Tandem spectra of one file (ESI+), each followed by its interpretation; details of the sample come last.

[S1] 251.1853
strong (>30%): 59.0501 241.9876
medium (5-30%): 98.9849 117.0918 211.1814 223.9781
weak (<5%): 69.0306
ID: Composition C12H27O5+; not identified further. Elutes at 26.6 min.

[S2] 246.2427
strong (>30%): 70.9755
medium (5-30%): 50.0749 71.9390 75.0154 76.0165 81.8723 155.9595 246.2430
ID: Ion formula probably C14H32NO2+. Some main peaks are unassigned, so the spectrum may be mixed. Elutes at 26.8 min.

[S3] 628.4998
strong (>30%): 70.9632 89.0605 [C4H9O2+] 133.0863 [C6H13O3+] 177.1127 [C8H17O4+]
medium (5-30%): 118.1594 194.8519 355.0710 371.1034 415.2534 [C18H39O10+]
ID: Ion formula probably C32H70NO10+. Elutes at 26.0 min.

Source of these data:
Organism or sample type: Mus musculus
MS platform: Q Exactive
Extract: chloroform lipid extract, 3x diluted
Material: whole brain
Genotype: wild type
Study: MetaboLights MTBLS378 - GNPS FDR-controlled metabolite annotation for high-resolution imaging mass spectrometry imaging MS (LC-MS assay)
Keywords: GNPS Metabolomics MetaboLights
